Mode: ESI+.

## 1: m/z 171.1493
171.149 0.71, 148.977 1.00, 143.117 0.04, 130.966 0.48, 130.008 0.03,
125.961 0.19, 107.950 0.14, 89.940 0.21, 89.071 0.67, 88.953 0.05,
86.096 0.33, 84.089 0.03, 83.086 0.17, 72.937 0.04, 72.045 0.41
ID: Tentative composition C9H19N2O+. RT 161 s.

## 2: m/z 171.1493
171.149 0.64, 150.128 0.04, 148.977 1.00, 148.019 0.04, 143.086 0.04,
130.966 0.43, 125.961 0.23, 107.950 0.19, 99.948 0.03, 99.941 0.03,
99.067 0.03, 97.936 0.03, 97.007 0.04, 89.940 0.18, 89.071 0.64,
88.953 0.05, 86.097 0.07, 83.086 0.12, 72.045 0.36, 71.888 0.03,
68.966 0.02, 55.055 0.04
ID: Tentative composition C9H19N2O+. Some main peaks are unassigned, so the spectrum may be mixed. RT 173 s.

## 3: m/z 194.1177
194.117 1.00 precursor, 136.047 0.02, 135.044 0.64 C8H7O2+, 130.989 0.02, 129.979 0.02,
112.978 0.02, 111.968 0.02, 107.049 0.02, 71.952 0.09, 69.034 0.02,
58.066 0.15 C3H8N+
ID: Tentatively (4-carboxyphenyl)methyl-trimethylazanium, C[N+](C)(C)Cc1ccc(C(=O)O)cc1 (C11H16NO2, [M]+). RT 174 s.
Ranked candidates for C11H16NO2 [M]+: (4-carboxyphenyl)methyl-trimethylazanium, C[N+](C)(C)Cc1ccc(C(=O)O)cc1: 0.57 | (3-carboxyphenyl)methyl-trimethylazanium, C[N+](C)(C)Cc1cccc(C(=O)O)c1: 0.06 | none of these: 0.37

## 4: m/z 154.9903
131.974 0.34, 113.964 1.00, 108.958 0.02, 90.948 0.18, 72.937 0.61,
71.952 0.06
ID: Reads as inorganic or metal-containing ion. RT 182 s.

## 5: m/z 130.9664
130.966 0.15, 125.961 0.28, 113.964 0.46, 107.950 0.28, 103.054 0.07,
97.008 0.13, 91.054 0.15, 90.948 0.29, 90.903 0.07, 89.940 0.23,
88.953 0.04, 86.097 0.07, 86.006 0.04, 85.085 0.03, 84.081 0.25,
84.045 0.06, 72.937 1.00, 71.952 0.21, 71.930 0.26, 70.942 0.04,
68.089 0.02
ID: Reads as inorganic or metal-containing ion. RT 184 s.

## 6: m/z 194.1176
194.117 1.00 precursor, 186.834 0.01, 136.048 0.02, 135.044 0.56 C8H7O2+, 130.989 0.03,
112.978 0.01, 111.968 0.02, 107.049 0.02, 106.016 0.01, 71.952 0.10,
58.066 0.19 C3H8N+
ID: Ion C11H16NO2+, likely [M]+ of C11H16NO2; structure open. RT 185 s.
Ranked candidates for C11H16NO2 [M]+: (4-carboxyphenyl)methyl-trimethylazanium, C[N+](C)(C)Cc1ccc(C(=O)O)cc1: 0.48 | (3-carboxyphenyl)methyl-trimethylazanium, C[N+](C)(C)Cc1cccc(C(=O)O)c1: 0.03 | none of these: 0.49

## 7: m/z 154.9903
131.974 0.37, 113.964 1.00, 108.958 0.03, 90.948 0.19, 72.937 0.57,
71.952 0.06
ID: Reads as inorganic or metal-containing ion. RT 193 s.

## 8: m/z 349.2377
349.238 1.00 precursor, 331.226 0.10 C21H31O3+, 313.216 0.05 C21H29O2+, 301.217 0.09, 295.205 0.11 C21H27O+,
285.220 0.04, 283.205 0.13 C20H27O+, 267.211 0.04 C20H27+, 213.127 0.03, 187.112 0.03 C13H15O+,
175.110 0.03, 171.116 0.04 C13H15+, 169.101 0.03 C13H13+, 161.133 0.03 C12H17+, 159.117 0.09 C12H15+,
157.101 0.03 C12H13+, 147.117 0.04 C11H15+, 145.102 0.05 C11H13+, 143.085 0.03 C11H11+, 141.070 0.03 C11H9+,
133.101 0.04 C10H13+, 131.086 0.05 C10H11+, 121.101 0.04 C9H13+, 109.101 0.05 C8H13+, 107.085 0.04 C8H11+,
95.085 0.04 C7H11+, 93.070 0.03 C7H9+, 81.070 0.05 C6H9+
ID: Tentatively Alfadolone, CC12CC(=O)C3C(CCC4CC(O)CCC43C)C1CCC2C(=O)CO (C21H32O4, [M+H]+). RT 195 s.
Ranked candidates for C21H32O4 [M+H]+: Alfadolone, CC12CC(=O)C3C(CCC4CC(O)CCC43C)C1CCC2C(=O)CO: 0.60 | CC(=O)C1(O)CCC2C3CCC4CC(O)CCC4(C)C3C(=O)CC21C: 0.07 | CC12CCCCC1CCC1C2C2CC3(C(O)O2)C(C(=O)CO)CCC13: 0.05 | CC12CCC(O)CC1CCC1C2C(=O)CC2(C)C1CCC(=O)C2(C)O: 0.04 | none of these: 0.24

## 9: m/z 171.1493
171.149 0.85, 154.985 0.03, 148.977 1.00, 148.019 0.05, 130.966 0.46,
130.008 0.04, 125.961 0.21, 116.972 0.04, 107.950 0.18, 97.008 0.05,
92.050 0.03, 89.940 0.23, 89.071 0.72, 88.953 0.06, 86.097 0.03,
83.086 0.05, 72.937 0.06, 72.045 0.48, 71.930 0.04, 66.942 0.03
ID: Tentative composition C9H19N2O+. RT 196 s.

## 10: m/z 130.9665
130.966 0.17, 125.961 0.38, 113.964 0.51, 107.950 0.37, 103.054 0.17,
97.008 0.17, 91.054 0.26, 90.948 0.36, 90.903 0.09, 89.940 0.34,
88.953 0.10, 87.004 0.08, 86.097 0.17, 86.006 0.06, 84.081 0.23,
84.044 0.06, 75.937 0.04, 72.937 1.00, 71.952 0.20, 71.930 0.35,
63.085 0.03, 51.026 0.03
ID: Reads as inorganic or metal-containing ion. RT 198 s.

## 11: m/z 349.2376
349.238 1.00 precursor, 331.226 0.07 C21H31O3+, 313.216 0.15 C21H29O2+, 301.215 0.17 C20H29O2+, 295.205 0.09 C21H27O+,
285.220 0.04 C20H29O+, 283.205 0.10 C20H27O+, 267.210 0.04 C20H27+, 253.195 0.04 C19H25+, 241.196 0.05 C18H25+,
187.112 0.04 C13H15O+, 173.132 0.04 C13H17+, 171.117 0.04 C13H15+, 159.117 0.08 C12H15+, 157.101 0.05 C12H13+,
147.117 0.07 C11H15+, 145.101 0.05 C11H13+, 143.085 0.04 C11H11+, 135.117 0.05 C10H15+, 133.101 0.05 C10H13+,
131.085 0.07 C10H11+, 121.101 0.06 C9H13+, 119.085 0.04 C9H11+, 107.086 0.09 C8H11+, 105.070 0.04 C8H9+,
95.085 0.05 C7H11+, 93.070 0.06 C7H9+, 81.070 0.05 C6H9+
ID: Tentatively Alfadolone, CC12CC(=O)C3C(CCC4CC(O)CCC43C)C1CCC2C(=O)CO (C21H32O4, [M+H]+). Likely class: Steroids and steroid derivatives. RT 206 s.
Ranked candidates for C21H32O4 [M+H]+: Alfadolone, CC12CC(=O)C3C(CCC4CC(O)CCC43C)C1CCC2C(=O)CO: 0.61 | CC(=O)C1(O)CCC2C3CCC4CC(O)CCC4(C)C3C(=O)CC21C: 0.07 | CC12CCCCC1CCC1C2C2CC3(C(O)O2)C(C(=O)CO)CCC13: 0.05 | CC12CCC(O)CC1CCC1C2C(=O)CC2(C)C1CCC(=O)C2(C)O: 0.04 | none of these: 0.23

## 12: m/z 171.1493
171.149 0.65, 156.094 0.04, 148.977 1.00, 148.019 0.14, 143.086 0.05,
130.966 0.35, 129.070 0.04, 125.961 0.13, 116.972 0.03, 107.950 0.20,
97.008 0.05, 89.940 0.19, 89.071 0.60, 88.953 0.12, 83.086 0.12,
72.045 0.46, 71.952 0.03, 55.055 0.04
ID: Tentative composition C9H19N2O+. RT 207 s.

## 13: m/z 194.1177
194.118 1.00 precursor, 136.048 0.02, 135.044 0.63 C8H7O2+, 130.989 0.05, 112.978 0.03,
111.969 0.05, 107.049 0.02, 105.070 0.01, 71.952 0.18, 58.066 0.24 C3H8N+
ID: Ion C11H16NO2+, likely [M]+ of C11H16NO2; structure open. RT 208 s.
Ranked candidates for C11H16NO2 [M]+: (4-carboxyphenyl)methyl-trimethylazanium, C[N+](C)(C)Cc1ccc(C(=O)O)cc1: 0.48 | (3-carboxyphenyl)methyl-trimethylazanium, C[N+](C)(C)Cc1cccc(C(=O)O)c1: 0.03 | none of these: 0.49

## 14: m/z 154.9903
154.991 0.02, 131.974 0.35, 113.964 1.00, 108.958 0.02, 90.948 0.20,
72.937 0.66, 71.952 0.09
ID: Reads as inorganic or metal-containing ion. RT 214 s.

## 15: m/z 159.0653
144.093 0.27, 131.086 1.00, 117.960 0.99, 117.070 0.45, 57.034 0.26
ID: Reads as inorganic or metal-containing ion. A better scan would help confirm this. RT 224 s.

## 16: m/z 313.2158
313.216 1.00 precursor, 295.205 0.17 C21H27O+, 183.117 0.08 C14H15+, 171.118 0.09 C13H15+, 145.102 0.09 C11H13+,
121.102 0.07, 119.085 0.09 C9H11+, 93.070 0.09 C7H9+, 67.977 0.06, 64.922 0.07,
50.939 0.05
ID: Ion C21H29O2+, likely [M+H]+ of C21H28O2; structure open. Likely class: Steroids and steroid derivatives. RT 227 s.
Ranked candidates for C21H28O2 [M+H]+: dydrogesterone, CC(=O)C1CCC2C3C=CC4=CC(=O)CCC4(C)C3CCC12C: 0.48 | CC(=O)C1CCC2C3C=CC4=CCC(=O)CC4(C)C3CCC12C: 0.05 | none of these: 0.47

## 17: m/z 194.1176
194.118 1.00 precursor, 170.140 0.01, 136.048 0.02, 135.044 0.61 C8H7O2+, 130.989 0.05,
112.978 0.05, 111.968 0.06, 107.049 0.02, 90.900 0.01, 71.952 0.15,
58.066 0.20 C3H8N+
ID: Ion C11H16NO2+, likely [M]+ of C11H16NO2; structure open. RT 230 s.
Ranked candidates for C11H16NO2 [M]+: (4-carboxyphenyl)methyl-trimethylazanium, C[N+](C)(C)Cc1ccc(C(=O)O)cc1: 0.48 | (3-carboxyphenyl)methyl-trimethylazanium, C[N+](C)(C)Cc1cccc(C(=O)O)c1: 0.03 | none of these: 0.49

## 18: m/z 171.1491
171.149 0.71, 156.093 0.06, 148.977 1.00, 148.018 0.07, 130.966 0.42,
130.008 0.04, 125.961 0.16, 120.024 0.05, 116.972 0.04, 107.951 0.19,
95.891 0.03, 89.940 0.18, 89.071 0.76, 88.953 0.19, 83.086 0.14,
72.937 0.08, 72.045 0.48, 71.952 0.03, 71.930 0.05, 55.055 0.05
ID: Tentative composition C9H19N2O+. RT 236 s.

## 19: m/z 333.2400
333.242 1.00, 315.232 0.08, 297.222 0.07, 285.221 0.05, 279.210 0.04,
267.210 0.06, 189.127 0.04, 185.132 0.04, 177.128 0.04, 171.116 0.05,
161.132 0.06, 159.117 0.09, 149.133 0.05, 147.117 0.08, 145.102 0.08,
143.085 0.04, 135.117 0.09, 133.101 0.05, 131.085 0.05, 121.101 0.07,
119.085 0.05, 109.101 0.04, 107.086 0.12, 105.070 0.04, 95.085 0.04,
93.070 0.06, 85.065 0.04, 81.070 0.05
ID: By mass alone: 149.133 C11H17+, 135.117 C10H15+, 133.101 C10H13+, 131.085 C10H11+, 121.101 C9H13+, 119.085 C9H11+, 109.101 C8H13+, 107.086 C8H11+, 105.070 C8H9+, 95.085 C7H11+, 93.070 C7H9+, 85.065 C5H9O+, 81.070 C6H9+. Tentative formulas, best first: C19H34NaO3+, score 0.11. RT 238 s.

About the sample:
Species: Rattus
Acquired on: Q Exactive
Preparation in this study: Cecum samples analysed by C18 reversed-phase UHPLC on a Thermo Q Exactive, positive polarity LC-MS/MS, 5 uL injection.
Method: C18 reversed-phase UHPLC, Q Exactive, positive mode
Material: cecum
Data set: SEED - Rat Cecum
